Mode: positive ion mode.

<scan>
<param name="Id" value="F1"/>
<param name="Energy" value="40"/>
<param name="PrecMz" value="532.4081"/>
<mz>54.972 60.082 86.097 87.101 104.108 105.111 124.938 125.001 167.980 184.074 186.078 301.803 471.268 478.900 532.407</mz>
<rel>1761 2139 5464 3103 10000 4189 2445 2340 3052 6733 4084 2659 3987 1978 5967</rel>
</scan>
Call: Low-mass fragments fit 104.108 C5H14NO+, 86.097 C5H12N+. No confident formula. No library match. Retention 1.7 min.

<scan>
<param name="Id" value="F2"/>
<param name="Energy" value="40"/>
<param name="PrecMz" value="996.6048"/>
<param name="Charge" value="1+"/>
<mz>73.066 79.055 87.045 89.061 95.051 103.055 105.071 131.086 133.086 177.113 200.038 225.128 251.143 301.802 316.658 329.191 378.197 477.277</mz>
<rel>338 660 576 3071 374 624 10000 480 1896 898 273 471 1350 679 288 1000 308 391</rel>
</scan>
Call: Low-mass fragments fit 133.086 C6H13O3+, 105.071 C8H9+, 103.055 C8H7+, 89.061 C4H9O2+, 87.045 C4H7O2+, 79.055 C6H7+. No confident formula. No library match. Retention 1.9 min.

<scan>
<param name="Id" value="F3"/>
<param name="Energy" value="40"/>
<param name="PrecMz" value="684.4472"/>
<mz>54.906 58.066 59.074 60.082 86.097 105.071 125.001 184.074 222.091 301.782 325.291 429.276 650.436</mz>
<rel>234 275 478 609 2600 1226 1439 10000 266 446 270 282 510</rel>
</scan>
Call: Low-mass fragments fit 105.071 C8H9+, 86.097 C5H12N+. Candidate ion formulas, none certain: C33H67NO11P+ (score 0.27, explains 73%); C35H67NNaO8S+ (score 0.22, explains 73%). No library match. Retention 1.9 min.

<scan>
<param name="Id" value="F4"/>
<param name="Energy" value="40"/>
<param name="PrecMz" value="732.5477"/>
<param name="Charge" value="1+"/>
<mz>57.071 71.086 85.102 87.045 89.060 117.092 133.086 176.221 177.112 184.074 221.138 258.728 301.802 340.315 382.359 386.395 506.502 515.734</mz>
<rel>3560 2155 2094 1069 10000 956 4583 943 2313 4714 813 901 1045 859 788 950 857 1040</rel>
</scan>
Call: Low-mass fragments fit 117.092 C6H13O2+, 89.060 C4H9O2+, 85.102 C6H13+, 71.086 C5H11+. No confident formula. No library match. Retention 1.9 min.

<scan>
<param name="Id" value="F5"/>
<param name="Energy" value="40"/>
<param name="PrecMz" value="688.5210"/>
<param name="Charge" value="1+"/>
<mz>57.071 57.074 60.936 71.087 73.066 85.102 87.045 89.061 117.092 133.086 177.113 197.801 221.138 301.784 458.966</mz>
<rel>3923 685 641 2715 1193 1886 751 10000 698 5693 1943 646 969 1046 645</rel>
<ann>"C4H9+" "" "" "C5H11+" "C4H9O+" "C6H13+" "C4H7O2+" "C4H9O2+" "C6H13O2+" "C6H13O3+" "C8H17O4+" "" "" "" ""</ann>
</scan>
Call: [M+NH4]+ of C34H70O12; a weak lead is CCCCCCCCCCCCOCCOCCOCCOCCOCCOCCOCCOCCOCCOCCOCCO or something close to it. Class: Organooxygen compounds. Estimated probability 0.56. Retention 1.9 min.
Structure candidates for C34H70O12 [M+NH4]+, most likely first: CCCCCCCCCCCCOCCOCCOCCOCCOCCOCCOCCOCCOCCOCCOCCO: 56% | none of these: 44%

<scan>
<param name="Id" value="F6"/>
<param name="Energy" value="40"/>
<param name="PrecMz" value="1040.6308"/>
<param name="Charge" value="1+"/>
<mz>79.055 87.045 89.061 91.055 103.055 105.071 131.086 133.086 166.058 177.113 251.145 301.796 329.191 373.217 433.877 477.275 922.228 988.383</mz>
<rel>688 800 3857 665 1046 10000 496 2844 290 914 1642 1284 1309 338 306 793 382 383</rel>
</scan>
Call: Low-mass fragments fit 133.086 C6H13O3+, 105.071 C8H9+, 103.055 C8H7+, 91.055 C7H7+, 89.061 C4H9O2+, 87.045 C4H7O2+, 79.055 C6H7+. No confident formula. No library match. Retention 1.9 min.

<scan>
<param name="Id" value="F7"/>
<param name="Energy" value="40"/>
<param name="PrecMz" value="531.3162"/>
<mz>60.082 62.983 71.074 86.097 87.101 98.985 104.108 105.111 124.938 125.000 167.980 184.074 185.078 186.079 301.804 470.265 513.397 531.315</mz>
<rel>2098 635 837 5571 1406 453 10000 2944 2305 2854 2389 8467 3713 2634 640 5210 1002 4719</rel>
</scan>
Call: Low-mass fragments fit 104.108 C5H14NO+, 86.097 C5H12N+. No confident formula. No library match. The spectrum may be mixed. Retention 1.7 min.

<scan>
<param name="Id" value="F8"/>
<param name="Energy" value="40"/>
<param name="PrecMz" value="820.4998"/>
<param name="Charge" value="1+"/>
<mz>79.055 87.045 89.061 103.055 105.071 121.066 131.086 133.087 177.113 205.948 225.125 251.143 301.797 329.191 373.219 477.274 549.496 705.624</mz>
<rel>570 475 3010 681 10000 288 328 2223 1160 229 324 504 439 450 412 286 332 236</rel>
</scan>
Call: Low-mass fragments fit 133.087 C6H13O3+, 105.071 C8H9+, 103.055 C8H7+, 89.061 C4H9O2+. No confident formula. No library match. Retention 1.9 min.

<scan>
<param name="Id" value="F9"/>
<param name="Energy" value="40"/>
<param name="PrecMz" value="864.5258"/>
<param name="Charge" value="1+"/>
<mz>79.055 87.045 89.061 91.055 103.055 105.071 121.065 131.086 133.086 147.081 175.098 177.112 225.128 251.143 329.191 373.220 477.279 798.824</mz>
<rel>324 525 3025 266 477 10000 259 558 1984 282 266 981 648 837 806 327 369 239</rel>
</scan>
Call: Low-mass fragments fit 133.086 C6H13O3+, 131.086 C10H11+, 105.071 C8H9+, 89.061 C4H9O2+, 87.045 C4H7O2+. No confident formula. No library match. Retention 1.9 min.

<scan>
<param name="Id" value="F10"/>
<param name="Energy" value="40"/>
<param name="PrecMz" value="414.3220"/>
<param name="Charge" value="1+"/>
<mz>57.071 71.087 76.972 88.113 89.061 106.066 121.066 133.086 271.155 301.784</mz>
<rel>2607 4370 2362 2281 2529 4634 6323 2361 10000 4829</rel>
<ann>"C4H9+" "C5H11+" "" "" "" "" "C8H9O+" "" "C14H23O5+" ""</ann>
</scan>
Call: Ion formula probably C23H44NO5+. Estimated probability 0.75. Retention 1.7 min.

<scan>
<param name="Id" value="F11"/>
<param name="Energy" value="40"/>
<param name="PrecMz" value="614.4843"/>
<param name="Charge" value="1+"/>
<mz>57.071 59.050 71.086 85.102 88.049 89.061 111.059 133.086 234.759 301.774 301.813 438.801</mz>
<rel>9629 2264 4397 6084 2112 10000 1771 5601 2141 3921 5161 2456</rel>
<ann>"C4H9+" "C3H7O+" "C5H11+" "C6H13+" "" "C4H9O2+" "" "C6H13O3+" "" "" "" ""</ann>
</scan>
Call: [M+NH4]+ of C31H64O10; probably CCCCCCCCCCCCCOCCOCCOCCOCCOCCOCCOCCOCCOCCO or a near isomer. Estimated probability 0.70. Retention 1.7 min.
Structure candidates for C31H64O10 [M+NH4]+, most likely first: CCCCCCCCCCCCCOCCOCCOCCOCCOCCOCCOCCOCCOCCO: 70% | none of these: 30%

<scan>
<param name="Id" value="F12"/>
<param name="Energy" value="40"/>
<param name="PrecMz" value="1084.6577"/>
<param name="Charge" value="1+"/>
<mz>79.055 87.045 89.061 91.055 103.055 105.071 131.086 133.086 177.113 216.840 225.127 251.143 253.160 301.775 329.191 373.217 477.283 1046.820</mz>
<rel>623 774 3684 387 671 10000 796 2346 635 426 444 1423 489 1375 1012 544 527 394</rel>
<ann>"C6H7+" "C4H7O2+" "C4H9O2+" "" "C8H7+" "C8H9+" "C10H11+" "C6H13O3+" "C8H17O4+" "" "C9H22O4P+" "C16H17N3+•" "" "" "" "C19H34O5P+" "" ""</ann>
</scan>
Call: Ion formula probably C52H100N3O16P2+. This ion alone may not settle the call. Estimated probability 0.59. Retention 1.9 min.

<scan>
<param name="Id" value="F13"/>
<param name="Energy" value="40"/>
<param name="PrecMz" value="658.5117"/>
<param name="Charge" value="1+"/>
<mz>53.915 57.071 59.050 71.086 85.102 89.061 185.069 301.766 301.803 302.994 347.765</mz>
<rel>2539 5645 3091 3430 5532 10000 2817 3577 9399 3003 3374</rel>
<ann>"" "C4H9+" "C3H7O+" "C5H11+" "C6H13+" "C4H9O2+" "C8H11NO4+•" "" "" "" ""</ann>
</scan>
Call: Ion formula C33H72NO11+; adduct and structure open. This scan alone may not settle the call. Estimated probability 0.91. Retention 1.7 min.

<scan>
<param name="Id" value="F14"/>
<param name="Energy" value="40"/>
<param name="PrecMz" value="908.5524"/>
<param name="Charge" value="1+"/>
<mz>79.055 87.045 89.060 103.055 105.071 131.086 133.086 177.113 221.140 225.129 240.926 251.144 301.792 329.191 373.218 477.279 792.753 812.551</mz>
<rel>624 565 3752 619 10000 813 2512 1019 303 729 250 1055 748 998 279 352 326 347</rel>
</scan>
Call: Low-mass fragments fit 133.086 C6H13O3+, 131.086 C10H11+, 105.071 C8H9+, 103.055 C8H7+, 89.060 C4H9O2+, 87.045 C4H7O2+, 79.055 C6H7+. No confident formula. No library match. Retention 1.9 min.

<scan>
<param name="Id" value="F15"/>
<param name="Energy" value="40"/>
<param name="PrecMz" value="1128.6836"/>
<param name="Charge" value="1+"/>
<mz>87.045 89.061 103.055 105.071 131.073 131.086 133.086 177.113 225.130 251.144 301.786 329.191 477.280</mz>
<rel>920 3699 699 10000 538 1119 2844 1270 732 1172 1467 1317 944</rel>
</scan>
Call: Low-mass fragments fit 133.086 C6H13O3+, 131.086 C10H11+, 105.071 C8H9+, 103.055 C8H7+, 89.061 C4H9O2+, 87.045 C4H7O2+. No confident formula. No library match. Retention 1.9 min.

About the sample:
MS platform: Thermo Q Exactive HF hybrid Orbitrap
Run type: blank
Title: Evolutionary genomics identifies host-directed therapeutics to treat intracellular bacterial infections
